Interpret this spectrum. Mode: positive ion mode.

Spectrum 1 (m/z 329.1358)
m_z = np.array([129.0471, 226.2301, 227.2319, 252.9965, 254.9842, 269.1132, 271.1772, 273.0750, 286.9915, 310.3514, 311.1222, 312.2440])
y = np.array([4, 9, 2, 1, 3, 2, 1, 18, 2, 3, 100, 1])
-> Ion formula probably C19H21O5+. RT = 1354 s

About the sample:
Species: Homo sapiens
Acquired on: LTQ Orbitrap Velos
Preparation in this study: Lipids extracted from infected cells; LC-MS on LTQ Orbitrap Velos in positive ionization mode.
Time: 24 h post-infection
Method: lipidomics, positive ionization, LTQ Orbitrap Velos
Dose: MOI 5
Treatment: mock infection
Material: cells
Strain: 2B4
Data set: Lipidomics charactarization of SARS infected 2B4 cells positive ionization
